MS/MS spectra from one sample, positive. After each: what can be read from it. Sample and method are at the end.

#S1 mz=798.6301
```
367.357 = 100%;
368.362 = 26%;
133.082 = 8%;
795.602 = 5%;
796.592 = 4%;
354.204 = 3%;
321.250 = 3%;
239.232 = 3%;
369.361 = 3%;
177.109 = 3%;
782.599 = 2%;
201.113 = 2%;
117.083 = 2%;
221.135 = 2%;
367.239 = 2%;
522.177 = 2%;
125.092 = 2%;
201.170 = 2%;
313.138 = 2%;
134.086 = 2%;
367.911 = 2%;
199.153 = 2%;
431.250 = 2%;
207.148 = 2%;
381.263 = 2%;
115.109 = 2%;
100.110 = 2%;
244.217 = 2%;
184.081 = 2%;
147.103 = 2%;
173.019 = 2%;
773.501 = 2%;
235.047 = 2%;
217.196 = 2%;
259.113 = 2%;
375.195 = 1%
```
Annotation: C42H88NO12+; most likely C42H84O12 as [M+NH4]+. No structure assigned. A better scan would help confirm this. Estimated probability 0.88. It comes off at 9.1 min.
Chance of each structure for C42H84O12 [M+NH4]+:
- CCCCCCCCCCCCCCCCCCCCCC(=O)OCCOCCOCCOCCOCCOCCOCCOCCOCCOCCO (in silico): 16%
- something else: 84%
Peaks:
- 367.357 = C24H47O2+

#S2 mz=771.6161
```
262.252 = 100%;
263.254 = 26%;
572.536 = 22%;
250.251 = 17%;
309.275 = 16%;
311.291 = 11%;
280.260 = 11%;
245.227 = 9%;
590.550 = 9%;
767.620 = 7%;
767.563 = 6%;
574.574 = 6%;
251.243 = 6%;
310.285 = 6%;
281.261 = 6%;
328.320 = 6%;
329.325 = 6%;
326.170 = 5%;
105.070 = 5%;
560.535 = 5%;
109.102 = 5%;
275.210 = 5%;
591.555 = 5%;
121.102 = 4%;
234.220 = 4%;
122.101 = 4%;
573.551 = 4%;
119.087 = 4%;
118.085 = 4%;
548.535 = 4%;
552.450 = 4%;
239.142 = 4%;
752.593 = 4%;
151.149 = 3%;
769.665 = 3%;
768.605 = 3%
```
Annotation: Likely the lipid HexCer 38:2;O3 (C44H83NO9, [M+H]+). The selected precursor is its M+1 isotope peak. Estimated probability 0.75. It comes off at 9.6 min.

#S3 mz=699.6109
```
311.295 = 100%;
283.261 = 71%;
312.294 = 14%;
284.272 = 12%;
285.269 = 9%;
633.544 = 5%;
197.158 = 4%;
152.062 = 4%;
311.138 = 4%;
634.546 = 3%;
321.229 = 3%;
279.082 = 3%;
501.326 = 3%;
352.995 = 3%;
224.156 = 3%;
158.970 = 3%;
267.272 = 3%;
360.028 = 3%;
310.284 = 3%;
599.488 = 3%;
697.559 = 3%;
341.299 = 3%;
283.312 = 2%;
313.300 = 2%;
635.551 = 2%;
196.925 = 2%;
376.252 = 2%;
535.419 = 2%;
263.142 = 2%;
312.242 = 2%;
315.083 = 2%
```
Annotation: Tentatively CCCCCCCCCCCCCCCCCC(=O)OCCOCCOCCOCCOC(=O)CCCCCCCCCCCCCCC or a related isomer (C42H82O7, [M+H]+). Estimated probability 0.61. It comes off at 9.8 min.
Chance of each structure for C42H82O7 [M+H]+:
- CCCCCCCCCCCCCCCCCC(=O)OCCOCCOCCOCCOC(=O)CCCCCCCCCCCCCCC: 61%
- something else: 39%
Peaks:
- 283.261 = C18H35O2+
- 311.295 = C20H39O2+
- 633.544 = C40H73O5+

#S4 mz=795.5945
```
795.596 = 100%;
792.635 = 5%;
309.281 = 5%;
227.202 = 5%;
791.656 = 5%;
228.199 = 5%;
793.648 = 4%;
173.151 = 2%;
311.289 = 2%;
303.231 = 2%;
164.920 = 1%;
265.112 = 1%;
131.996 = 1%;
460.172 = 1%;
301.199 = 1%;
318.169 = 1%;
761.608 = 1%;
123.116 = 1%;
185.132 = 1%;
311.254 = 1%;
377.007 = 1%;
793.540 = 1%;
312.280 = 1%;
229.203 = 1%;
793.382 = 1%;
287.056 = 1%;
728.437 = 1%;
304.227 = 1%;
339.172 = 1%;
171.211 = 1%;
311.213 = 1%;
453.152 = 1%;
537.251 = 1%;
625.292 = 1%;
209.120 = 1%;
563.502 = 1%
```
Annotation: Mass differences fit H2S to 761.608. Low-mass fragments fit 171.211 C12H27+. No confident formula. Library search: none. It comes off at 10.0 min.

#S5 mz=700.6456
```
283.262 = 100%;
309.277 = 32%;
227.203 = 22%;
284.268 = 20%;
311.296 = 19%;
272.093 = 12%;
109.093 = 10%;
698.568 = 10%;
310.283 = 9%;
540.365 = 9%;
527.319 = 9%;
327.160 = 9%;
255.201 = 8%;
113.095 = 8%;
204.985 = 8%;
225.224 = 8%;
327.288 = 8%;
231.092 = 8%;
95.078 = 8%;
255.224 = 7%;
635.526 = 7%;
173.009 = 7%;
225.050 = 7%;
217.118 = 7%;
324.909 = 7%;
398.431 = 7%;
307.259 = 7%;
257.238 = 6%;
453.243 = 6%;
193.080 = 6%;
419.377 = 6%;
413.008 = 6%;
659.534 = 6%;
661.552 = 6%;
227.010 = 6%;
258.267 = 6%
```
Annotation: Tentative composition C42H86NO6+. Estimated probability 0.59. It comes off at 10.1 min.
Peaks:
- 113.095 = C7H13O+
- 283.262 = C18H35O2+
- 309.277 = C20H37O2+
- 311.296 = C20H39O2+
- 327.288 = C20H39O3+

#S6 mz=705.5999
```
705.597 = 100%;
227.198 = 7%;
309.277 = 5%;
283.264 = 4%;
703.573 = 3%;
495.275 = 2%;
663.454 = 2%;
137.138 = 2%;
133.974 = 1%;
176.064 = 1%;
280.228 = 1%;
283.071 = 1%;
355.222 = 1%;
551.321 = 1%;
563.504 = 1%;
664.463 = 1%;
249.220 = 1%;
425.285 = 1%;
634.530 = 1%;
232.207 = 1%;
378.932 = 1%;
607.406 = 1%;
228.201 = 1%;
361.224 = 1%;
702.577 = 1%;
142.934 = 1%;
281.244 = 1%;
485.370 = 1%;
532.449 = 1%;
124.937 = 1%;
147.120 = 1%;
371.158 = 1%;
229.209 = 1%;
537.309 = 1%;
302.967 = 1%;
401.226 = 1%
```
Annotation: Tentative composition C42H82NaO6+. Another ion of the same compound would help confirm this. It comes off at 10.1 min.

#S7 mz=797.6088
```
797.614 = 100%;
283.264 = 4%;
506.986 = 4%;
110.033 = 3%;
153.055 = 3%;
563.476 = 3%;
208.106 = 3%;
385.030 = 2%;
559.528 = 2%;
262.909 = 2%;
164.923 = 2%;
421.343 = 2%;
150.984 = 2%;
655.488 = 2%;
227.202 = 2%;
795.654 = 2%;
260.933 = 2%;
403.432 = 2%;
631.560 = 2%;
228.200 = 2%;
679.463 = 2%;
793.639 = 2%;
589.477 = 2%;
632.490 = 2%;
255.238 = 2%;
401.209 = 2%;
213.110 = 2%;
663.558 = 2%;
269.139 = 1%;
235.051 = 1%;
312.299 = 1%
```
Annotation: Tentative composition C44H86NaO10+. Another ion of the same compound would help confirm this. It comes off at 10.5 min.

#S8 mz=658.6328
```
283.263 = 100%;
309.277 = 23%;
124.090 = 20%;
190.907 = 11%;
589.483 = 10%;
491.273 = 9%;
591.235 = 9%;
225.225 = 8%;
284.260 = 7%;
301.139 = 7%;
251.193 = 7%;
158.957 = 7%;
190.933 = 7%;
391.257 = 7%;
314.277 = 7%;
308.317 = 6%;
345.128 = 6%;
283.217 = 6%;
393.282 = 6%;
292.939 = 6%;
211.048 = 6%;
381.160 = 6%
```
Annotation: Candidate ion formulas, none certain: C40H84NO5+ (score 0.12, explains 31%). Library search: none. It comes off at 10.5 min.

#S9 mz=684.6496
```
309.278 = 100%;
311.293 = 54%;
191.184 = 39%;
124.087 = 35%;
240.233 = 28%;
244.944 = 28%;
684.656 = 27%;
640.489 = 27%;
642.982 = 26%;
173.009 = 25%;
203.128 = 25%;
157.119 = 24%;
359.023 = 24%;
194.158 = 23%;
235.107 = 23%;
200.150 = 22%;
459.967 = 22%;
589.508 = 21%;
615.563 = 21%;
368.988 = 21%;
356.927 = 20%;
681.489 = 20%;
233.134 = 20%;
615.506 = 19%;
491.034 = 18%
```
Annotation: Tentative composition C42H86NO5+. Much of the strong signal is not assigned to this ion. It comes off at 10.6 min.

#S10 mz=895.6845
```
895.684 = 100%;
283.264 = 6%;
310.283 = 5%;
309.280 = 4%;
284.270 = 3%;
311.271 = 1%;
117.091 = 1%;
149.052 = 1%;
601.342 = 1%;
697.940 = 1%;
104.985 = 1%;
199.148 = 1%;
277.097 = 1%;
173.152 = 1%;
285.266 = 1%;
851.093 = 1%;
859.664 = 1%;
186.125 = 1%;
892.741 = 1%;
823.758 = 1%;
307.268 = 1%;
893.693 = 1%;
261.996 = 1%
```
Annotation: Tentative composition C50H96NaO11+. Another ion of the same compound would help confirm this. Estimated probability 0.68. It comes off at 11.2 min.
Peaks:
- 117.091 = C6H13O2+
- 173.152 = C10H21O2+
- 199.148 = C15H19+
- 283.264 = C18H35O2+
- 309.280 = C20H37O2+
- 895.684 = C50H96NaO11+ (precursor)

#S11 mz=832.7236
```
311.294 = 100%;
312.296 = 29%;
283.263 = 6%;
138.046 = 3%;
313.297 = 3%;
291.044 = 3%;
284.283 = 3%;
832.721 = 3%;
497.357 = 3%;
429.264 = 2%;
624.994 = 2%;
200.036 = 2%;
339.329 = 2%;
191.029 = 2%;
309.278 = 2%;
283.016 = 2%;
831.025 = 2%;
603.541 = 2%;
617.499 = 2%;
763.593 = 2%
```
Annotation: Tentative composition C48H98NO9+. Estimated probability 0.52. It comes off at 11.2 min.
Chance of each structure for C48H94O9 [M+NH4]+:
- CCCCCCCCCCCCCCCCCC(=O)OCCOCCOCCOCCOCCOCCOC(=O)CCCCCCCCCCCCCCCCC: 51%
- something else: 49%
Peaks:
- 283.263 = C18H35O2+
- 311.294 = C20H39O2+
- 832.721 = C48H98NO9+ (precursor)

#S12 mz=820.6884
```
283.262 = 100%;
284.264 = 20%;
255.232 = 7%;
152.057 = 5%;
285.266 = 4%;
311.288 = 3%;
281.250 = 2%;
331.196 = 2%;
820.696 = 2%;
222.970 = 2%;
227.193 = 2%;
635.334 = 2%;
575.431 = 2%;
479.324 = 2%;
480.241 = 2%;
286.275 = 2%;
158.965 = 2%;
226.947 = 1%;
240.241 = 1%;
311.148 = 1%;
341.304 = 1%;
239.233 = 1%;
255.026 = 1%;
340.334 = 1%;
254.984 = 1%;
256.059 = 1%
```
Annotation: Tentatively CCCCCCCCCCCCCCCC(=O)OCCOCCOCCOCCOCCOCCOCCOC(=O)CCCCCCCCCCCCCCC or a related isomer (C46H90O10, [M+NH4]+). Estimated probability 0.52. It comes off at 11.3 min.
Chance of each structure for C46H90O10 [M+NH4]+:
- CCCCCCCCCCCCCCCC(=O)OCCOCCOCCOCCOCCOCCOCCOC(=O)CCCCCCCCCCCCCCC: 52%
- something else: 48%
Peaks:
- 255.232 = C16H31O2+
- 283.262 = C18H35O2+

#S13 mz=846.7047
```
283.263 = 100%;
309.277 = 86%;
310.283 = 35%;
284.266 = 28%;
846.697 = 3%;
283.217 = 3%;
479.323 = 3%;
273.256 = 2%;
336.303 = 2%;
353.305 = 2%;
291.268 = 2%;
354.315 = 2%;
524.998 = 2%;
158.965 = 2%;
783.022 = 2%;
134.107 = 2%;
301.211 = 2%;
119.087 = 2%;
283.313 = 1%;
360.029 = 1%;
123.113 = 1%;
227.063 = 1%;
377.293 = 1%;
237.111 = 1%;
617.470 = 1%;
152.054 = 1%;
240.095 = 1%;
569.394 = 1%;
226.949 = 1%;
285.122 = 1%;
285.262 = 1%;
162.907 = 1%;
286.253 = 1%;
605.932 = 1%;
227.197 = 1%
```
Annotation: C48H96NO10+; most likely C48H92O10 as [M+NH4]+. No structure assigned. Estimated probability 0.89. It comes off at 11.3 min.
Chance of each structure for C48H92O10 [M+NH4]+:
- CCCCCCCCC=CCCCCCCCC(=O)OCCOCCOCCOCCOCCOCCOCCOC(=O)CCCCCCCCCCCCCCC (in silico): 22%
- something else: 78%
Peaks:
- 283.263 = C18H35O2+
- 309.277 = C20H37O2+
- 846.697 = C48H96NO10+ (precursor)

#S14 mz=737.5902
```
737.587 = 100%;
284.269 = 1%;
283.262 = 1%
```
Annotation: Tentative composition C44H81O8+. Another ion of the same compound would help confirm this. Estimated probability 0.80. It comes off at 11.4 min.
Peaks:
- 283.262 = C18H35O2+
- 737.587 = C44H81O8+ (precursor)

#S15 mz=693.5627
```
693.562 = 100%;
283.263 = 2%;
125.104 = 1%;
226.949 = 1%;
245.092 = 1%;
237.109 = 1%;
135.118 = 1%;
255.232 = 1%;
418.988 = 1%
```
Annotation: C40H78NaO7+; most likely C40H78O7 as [M+Na]+. No structure assigned. Another ion of the same compound would help confirm this. Estimated probability 0.88. It comes off at 11.5 min.
Peaks:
- 135.118 = C10H15+
- 237.109 = C11H18NaO4+
- 255.232 = C16H31O2+
- 283.263 = C18H35O2+
- 693.562 = C40H78NaO7+ (precursor)

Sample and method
Species: Actinomycetes
Study design: Actinomycete strains were extracted with different solvents and profiled by LC-MS/MS to mine peptides and other novel compounds. The design compares extracts of several strains and extraction fractions.
Project: T ISH SEVEN STRAIN MODELLING
